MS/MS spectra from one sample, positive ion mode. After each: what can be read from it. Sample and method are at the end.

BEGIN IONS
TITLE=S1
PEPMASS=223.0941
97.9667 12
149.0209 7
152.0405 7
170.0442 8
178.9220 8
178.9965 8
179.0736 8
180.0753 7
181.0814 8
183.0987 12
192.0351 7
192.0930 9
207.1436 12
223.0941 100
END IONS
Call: Tentative composition C10H16NaO4+. Another ion of the same compound would help confirm this. Elutes at 138 s.

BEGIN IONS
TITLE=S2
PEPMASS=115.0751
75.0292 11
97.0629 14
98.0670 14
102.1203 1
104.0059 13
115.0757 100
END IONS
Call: Tentative composition C6H11O2+. Elutes at 142 s.

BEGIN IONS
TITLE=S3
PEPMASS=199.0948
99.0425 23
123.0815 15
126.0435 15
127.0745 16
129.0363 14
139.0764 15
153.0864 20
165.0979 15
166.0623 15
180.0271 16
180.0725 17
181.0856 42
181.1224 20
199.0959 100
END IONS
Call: Tentative composition C10H15O4+. Elutes at 142 s.

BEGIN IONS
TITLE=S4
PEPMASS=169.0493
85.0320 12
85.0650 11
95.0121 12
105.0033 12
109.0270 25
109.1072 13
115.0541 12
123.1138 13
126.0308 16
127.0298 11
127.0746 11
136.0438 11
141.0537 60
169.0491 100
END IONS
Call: Tentative composition C8H9O4+. Elutes at 143 s.

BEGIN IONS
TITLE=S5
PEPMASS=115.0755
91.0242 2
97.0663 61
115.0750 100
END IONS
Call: Tentative composition C6H11O2+. A better scan would help confirm this. Elutes at 144 s.

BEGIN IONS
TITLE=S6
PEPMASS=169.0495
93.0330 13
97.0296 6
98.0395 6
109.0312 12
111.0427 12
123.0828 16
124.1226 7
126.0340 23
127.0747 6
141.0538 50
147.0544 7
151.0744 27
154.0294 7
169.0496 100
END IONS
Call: Composition C8H9O4+; not identified further. Elutes at 145 s.

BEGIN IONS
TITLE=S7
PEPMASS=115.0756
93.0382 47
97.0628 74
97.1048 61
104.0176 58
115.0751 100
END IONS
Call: C6H11O2+; most likely C6H10O2 as [M+H]+. No structure assigned. Elutes at 145 s.

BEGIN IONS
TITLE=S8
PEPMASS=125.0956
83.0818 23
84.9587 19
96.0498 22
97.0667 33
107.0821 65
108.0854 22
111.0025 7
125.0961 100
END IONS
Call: Tentative composition C8H13O+. A better scan would help confirm this. Elutes at 145 s.

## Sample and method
Source given for the study: environmental samples
MS platform: maXis
Study design: MS/MS data were collected from surfaces inside houses along a gradient of urbanization in the Amazon. Samples are from walls and floors in kitchens, bedrooms and living rooms of villages.
Material: house surface swab
Setting: houses along an urbanization gradient, Amazon
Title: Amazon urbanization - housing analysis
MassIVE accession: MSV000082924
